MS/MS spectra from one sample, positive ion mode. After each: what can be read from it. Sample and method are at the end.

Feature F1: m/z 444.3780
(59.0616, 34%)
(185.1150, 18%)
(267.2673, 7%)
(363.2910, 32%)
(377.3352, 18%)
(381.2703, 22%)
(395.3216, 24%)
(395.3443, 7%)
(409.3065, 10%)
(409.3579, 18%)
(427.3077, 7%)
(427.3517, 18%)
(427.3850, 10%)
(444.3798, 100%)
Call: Neutral losses: NH3 to 427.3517. RT = 3.5 min

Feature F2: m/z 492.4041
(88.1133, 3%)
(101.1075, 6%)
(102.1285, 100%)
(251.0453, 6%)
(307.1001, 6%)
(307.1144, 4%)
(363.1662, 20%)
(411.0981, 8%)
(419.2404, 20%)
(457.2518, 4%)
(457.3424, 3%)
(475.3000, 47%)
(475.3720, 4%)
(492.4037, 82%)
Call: Tentative composition C28H55NNaO4+. Another ion of the same compound would help confirm this. (p = 0.77). RT = 3.5 min.
Peaks: m/z 492.4037 C28H55NNaO4+ precursor; m/z 102.1285 C6H16N+

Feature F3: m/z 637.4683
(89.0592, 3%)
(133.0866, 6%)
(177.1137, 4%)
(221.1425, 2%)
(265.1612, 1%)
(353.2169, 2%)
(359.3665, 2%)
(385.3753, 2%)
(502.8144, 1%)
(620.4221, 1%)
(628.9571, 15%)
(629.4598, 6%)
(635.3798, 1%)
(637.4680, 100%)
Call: Fragments with one fitting formula: 133.0866 C6H13O3+, 89.0592 C4H9O2+. Often a marker: 133.0866 (polyethylene glycol unit), 89.0592 (polyethylene glycol unit); isomers are possible. RT = 3.5 min

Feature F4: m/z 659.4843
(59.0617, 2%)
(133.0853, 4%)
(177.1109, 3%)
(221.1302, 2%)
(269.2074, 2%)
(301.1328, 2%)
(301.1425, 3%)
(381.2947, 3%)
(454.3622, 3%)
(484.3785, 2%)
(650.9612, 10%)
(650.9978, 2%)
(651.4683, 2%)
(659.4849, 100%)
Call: No confident match or formula. RT = 3.5 min

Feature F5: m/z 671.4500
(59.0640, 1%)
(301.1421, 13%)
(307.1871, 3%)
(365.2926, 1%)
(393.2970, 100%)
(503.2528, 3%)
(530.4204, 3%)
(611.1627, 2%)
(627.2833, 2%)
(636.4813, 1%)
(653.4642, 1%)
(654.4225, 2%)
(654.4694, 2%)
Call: Tentative composition C38H64NaO8+. (p = 0.69). RT = 3.5 min.
Peaks: m/z 393.2970 C22H42NaO4+

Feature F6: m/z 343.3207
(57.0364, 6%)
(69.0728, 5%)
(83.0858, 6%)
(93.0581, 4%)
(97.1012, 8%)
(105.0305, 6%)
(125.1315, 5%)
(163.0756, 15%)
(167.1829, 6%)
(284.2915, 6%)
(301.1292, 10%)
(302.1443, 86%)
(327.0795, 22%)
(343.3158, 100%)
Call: Fragments with one fitting formula: 125.1315 C9H17+, 97.1012 C7H13+, 83.0858 C6H11+. RT = 3.5 min

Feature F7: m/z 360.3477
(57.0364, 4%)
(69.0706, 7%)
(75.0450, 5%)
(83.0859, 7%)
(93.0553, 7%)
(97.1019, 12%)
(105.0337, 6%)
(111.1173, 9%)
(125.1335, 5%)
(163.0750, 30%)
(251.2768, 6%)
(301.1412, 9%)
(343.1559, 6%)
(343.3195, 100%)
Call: A weak lead: MG O-18:1, C21H42O3, [M+NH4]+. (p = 0.66). RT = 3.5 min.
Peaks: m/z 343.3195 C21H43O3+ (NH3 lost); m/z 111.1173 C8H15+; m/z 97.1019 C7H13+; m/z 93.0553 C3H9O3+; m/z 83.0859 C6H11+; m/z 69.0706 C5H9+

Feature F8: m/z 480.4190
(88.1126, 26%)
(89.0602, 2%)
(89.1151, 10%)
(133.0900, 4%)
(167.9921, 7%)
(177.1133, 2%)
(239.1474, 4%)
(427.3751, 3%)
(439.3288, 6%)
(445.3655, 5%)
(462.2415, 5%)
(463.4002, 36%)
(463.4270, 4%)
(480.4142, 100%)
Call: Fragments with one fitting formula: 89.0602 C4H9O2+, 88.1126 C5H14N+. RT = 3.5 min

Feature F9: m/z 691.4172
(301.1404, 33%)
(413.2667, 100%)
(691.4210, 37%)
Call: Tentative composition C40H60NaO8+. (p = 0.90). RT = 3.6 min.
Peaks: m/z 691.4210 C40H60NaO8+ precursor; m/z 301.1404 C16H22NaO4+

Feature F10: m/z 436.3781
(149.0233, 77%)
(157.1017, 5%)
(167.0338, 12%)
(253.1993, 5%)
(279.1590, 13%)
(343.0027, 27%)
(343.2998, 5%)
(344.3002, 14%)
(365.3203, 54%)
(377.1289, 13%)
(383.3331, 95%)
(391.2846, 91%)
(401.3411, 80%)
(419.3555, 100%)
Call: Ion C27H50NO3+, likely [M+NH4]+ of C27H46O3; structure open. RT = 3.6 min

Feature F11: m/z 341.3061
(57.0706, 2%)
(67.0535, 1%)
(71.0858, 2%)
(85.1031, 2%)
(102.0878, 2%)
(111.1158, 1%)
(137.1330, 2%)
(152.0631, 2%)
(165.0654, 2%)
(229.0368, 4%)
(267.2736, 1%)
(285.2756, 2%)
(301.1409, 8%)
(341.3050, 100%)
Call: Tentative composition C21H41O3+. RT = 3.7 min

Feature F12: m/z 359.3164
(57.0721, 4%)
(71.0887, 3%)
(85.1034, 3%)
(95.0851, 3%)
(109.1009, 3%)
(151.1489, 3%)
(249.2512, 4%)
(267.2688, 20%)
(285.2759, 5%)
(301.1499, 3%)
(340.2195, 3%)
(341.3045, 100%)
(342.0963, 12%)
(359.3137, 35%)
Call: A weak lead: MG 18:0, C21H42O4, [M+H]+. This scan alone may not settle the call. (p = 0.67). RT = 3.7 min.
Peaks: m/z 359.3137 C21H43O4+ precursor; m/z 341.3045 C21H41O3+ (H2O lost); m/z 267.2688 C18H35O+ (C3H8O3 lost)

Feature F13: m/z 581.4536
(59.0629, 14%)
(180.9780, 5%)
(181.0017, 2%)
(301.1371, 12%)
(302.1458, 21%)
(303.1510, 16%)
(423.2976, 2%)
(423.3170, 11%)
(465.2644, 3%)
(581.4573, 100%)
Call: Tentative composition C36H62NaO4+. Another ion of the same compound would help confirm this. RT = 3.7 min

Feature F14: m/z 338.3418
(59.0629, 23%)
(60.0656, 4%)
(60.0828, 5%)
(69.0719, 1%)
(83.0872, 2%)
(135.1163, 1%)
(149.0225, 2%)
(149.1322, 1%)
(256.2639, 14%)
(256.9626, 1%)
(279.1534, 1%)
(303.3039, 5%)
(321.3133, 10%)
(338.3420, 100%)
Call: Composition C22H44NO+; not identified further. RT = 3.8 min

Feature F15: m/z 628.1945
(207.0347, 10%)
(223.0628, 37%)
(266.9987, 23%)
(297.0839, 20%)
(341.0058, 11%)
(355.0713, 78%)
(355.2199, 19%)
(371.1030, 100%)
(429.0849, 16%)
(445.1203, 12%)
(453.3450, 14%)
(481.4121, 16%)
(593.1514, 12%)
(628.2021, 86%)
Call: Likely siloxane background ion. (p = 0.95). RT = 4.0 min

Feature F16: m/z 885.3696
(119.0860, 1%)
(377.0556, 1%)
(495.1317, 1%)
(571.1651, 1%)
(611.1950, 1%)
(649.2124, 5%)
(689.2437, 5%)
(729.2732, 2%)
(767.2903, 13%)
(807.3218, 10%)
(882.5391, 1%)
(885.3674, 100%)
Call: Neutral losses: C6H6 to 807.3218. Fragments with one fitting formula: 119.0860 C9H11+. RT = 4.0 min

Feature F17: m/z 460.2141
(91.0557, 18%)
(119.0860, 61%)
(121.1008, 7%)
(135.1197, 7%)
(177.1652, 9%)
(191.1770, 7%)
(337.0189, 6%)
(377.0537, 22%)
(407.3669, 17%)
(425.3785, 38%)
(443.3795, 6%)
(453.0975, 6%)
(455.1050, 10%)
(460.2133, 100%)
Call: Fragments with one fitting formula: 121.1008 C9H13+, 119.0860 C9H11+. RT = 4.0 min

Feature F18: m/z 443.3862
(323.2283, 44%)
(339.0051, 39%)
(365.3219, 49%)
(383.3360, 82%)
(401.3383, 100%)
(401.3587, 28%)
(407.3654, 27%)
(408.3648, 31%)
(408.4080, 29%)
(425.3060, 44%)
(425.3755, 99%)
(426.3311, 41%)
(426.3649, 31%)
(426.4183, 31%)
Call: Neutral losses: H2O to 425.3755, 2 H2O to 407.3654, C3H6 to 401.3383. RT = 4.1 min

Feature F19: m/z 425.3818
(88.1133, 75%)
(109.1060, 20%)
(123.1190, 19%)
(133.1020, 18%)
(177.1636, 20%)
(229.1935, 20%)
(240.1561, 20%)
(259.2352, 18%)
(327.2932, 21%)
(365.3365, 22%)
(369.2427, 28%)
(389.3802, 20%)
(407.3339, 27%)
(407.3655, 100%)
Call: Fragments with one fitting formula: 133.1020 C10H13+. RT = 4.2 min

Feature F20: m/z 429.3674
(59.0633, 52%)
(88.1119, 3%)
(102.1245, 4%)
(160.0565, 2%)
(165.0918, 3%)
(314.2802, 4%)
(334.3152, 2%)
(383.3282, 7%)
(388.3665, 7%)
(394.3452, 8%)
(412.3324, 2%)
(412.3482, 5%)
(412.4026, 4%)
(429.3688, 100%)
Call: Tentative composition C24H49N2O4+. Another ion of the same compound would help confirm this. RT = 4.2 min

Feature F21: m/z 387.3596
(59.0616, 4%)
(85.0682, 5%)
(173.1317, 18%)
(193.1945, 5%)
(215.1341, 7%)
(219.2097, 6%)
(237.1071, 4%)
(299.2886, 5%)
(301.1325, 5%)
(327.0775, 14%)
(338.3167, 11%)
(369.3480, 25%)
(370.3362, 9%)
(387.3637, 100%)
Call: Tentative composition C27H47O+. This scan alone may not settle the call. RT = 4.2 min

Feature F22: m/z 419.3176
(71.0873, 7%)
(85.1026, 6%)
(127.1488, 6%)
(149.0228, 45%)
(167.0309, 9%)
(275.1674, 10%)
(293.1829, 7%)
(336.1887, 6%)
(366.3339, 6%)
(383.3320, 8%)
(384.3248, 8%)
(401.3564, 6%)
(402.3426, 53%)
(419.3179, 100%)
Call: Composition C26H43O4+; not identified further. This scan alone may not settle the call. RT = 4.2 min

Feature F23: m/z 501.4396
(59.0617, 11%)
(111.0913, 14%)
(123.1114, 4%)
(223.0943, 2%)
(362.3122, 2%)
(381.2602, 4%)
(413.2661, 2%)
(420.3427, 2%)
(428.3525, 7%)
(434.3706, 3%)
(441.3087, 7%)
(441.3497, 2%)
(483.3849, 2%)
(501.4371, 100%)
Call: Fragments with one fitting formula: 111.0913 C6H11N2+. RT = 4.2 min

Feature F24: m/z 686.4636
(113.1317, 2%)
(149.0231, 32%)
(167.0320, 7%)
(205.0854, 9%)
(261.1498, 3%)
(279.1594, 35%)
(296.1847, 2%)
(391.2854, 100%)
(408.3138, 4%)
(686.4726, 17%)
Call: Tentative composition C40H64NO8+. Another ion of the same compound would help confirm this. (p = 0.82). RT = 4.3 min.
Peaks: m/z 391.2854 C24H39O4+; m/z 279.1594 C16H23O4+; m/z 205.0854 C12H13O3+; m/z 149.0231 C8H5O3+

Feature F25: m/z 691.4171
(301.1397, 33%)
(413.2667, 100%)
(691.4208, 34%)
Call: Tentative composition C40H60NaO8+. (p = 0.84). RT = 4.3 min.
Peaks: m/z 691.4208 C40H60NaO8+ precursor; m/z 301.1397 C16H22NaO4+

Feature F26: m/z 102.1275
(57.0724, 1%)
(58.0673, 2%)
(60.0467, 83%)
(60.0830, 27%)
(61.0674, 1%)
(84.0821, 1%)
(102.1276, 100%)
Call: Tentative composition C6H16N+. RT = 4.3 min

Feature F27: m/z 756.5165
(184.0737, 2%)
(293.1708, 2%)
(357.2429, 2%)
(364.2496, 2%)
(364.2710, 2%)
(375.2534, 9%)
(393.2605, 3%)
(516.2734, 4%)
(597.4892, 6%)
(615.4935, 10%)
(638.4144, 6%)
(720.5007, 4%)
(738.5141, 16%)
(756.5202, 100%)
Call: Composition C41H75NO9P+; not identified further. This scan alone may not settle the call. RT = 4.3 min

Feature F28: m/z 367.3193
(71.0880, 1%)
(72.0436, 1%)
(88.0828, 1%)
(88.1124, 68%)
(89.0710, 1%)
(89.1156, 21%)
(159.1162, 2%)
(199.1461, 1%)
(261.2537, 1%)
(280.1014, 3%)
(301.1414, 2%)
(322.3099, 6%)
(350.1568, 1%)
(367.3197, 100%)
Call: Tentative composition C21H44NaO3+. Another ion of the same compound would help confirm this. RT = 4.3 min

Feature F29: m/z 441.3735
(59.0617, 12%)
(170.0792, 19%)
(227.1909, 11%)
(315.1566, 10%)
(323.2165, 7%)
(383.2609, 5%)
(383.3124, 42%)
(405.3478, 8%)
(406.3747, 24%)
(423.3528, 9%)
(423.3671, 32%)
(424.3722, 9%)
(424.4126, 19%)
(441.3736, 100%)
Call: Tentative composition C30H49O2+. RT = 4.4 min

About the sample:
Organism: Mus musculus
Material: macrophages
Genotype: wild type
Method: QTOF positive mode
Treatment: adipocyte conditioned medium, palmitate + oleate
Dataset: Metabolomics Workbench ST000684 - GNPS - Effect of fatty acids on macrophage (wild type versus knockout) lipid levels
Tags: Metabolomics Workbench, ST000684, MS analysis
